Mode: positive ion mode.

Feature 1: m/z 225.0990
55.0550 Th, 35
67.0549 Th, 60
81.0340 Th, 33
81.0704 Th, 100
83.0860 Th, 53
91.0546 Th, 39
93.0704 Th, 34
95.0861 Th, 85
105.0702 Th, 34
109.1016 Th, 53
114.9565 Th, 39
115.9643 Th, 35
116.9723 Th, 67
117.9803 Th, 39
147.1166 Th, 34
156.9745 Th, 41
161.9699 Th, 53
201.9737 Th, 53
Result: Reads as inorganic or metal-containing ion. A better scan would help confirm this. Estimated probability 0.78. Observed at 6.1 min.

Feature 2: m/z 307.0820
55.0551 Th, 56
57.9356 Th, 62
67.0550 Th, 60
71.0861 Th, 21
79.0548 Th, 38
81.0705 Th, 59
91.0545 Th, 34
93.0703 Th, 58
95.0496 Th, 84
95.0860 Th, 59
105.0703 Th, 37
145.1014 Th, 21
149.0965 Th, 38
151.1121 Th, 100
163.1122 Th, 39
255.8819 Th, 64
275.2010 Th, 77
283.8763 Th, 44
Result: Low-mass fragments fit 145.1014 C11H13+, 105.0703 C8H9+, 95.0860 C7H11+, 93.0703 C7H9+, 91.0545 C7H7+, 81.0705 C6H9+, 79.0548 C6H7+, 71.0861 C5H11+, 67.0550 C5H7+, 55.0551 C4H7+. Observed at 6.1 min.

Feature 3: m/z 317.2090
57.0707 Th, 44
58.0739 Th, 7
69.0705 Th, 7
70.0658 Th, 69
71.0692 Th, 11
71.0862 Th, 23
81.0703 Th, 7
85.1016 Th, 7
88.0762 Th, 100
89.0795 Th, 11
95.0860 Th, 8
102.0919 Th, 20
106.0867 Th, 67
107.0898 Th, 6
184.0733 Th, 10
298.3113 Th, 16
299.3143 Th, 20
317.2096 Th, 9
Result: Low-mass fragments fit 106.0867 C4H12NO2+, 95.0860 C7H11+, 88.0762 C4H10NO+, 85.1016 C6H13+, 81.0703 C6H9+, 71.0862 C5H11+, 70.0658 C4H8N+, 69.0705 C5H9+, 57.0707 C4H9+. Ranked ion formulas (unconfirmed): C15H29N2O5+ 0.47. Observed at 6.1 min.

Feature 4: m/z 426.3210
55.0551 Th, 10 = C4H7+
57.0707 Th, 20 = C4H9+
59.0499 Th, 100 = C3H7O+
81.0706 Th, 7 = C6H9+
86.0971 Th, 7
95.0496 Th, 16 = C6H7O+
95.0859 Th, 7 = C7H11+
103.0758 Th, 10 = C5H11O2+
115.1120 Th, 10 = C7H15O+
151.1117 Th, 17 = C10H15O+
159.1379 Th, 16 = C9H19O2+
173.1540 Th, 14 = C10H21O2+
184.0740 Th, 7
217.1802 Th, 8 = C12H25O3+
275.2011 Th, 9
293.2113 Th, 11 = C18H29O3+
307.2274 Th, 23 = C19H31O3+
409.3163 Th, 7
Result: Ion C24H44NO5+, likely [M+NH4]+ of C24H40O5; structure open. A better scan would help confirm this. Estimated probability 0.87. Observed at 6.1 min.

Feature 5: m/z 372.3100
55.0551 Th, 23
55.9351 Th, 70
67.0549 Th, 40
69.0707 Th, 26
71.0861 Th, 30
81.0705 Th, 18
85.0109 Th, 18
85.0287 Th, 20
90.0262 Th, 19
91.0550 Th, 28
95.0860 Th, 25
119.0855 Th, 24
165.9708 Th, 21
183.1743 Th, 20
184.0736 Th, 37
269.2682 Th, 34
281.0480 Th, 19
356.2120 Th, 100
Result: Low-mass fragments fit 95.0860 C7H11+, 91.0550 C7H7+, 85.0287 C4H5O2+, 81.0705 C6H9+, 71.0861 C5H11+, 69.0707 C5H9+, 67.0549 C5H7+, 55.0551 C4H7+. Observed at 6.1 min.

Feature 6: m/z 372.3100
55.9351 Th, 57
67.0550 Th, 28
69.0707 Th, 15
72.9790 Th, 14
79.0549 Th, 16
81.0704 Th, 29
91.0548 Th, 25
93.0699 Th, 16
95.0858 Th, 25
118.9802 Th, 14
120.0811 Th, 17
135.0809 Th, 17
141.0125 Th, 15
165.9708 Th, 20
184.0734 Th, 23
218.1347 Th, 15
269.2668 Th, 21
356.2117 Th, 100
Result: Ion formula C21H42NO4+; adduct and structure open. A better scan would help confirm this. Observed at 6.1 min.

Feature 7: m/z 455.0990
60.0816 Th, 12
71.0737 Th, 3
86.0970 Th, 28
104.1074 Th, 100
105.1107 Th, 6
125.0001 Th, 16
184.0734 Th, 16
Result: Low-mass fragments fit 104.1074 C5H14NO+, 86.0970 C5H12N+, 60.0816 C3H10N+. Observed at 6.1 min.

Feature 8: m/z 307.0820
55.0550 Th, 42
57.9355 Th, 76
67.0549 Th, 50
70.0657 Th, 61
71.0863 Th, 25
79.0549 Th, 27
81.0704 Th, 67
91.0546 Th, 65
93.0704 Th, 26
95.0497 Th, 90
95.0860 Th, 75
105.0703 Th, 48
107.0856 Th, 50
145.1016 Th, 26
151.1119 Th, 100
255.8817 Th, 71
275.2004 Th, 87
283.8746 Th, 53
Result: Low-mass fragments fit 145.1016 C11H13+, 105.0703 C8H9+, 95.0860 C7H11+, 93.0704 C7H9+, 91.0546 C7H7+, 81.0704 C6H9+, 79.0549 C6H7+, 71.0863 C5H11+, 70.0657 C4H8N+, 67.0549 C5H7+, 55.0550 C4H7+. Observed at 6.1 min.

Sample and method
Species: Papio
Acquired on: Q Exactive
Preparation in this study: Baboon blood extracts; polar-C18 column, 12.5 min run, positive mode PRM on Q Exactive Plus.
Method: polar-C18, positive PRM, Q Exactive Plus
Material: blood
Project: Massive UTEP BB Pos PRM 04192019
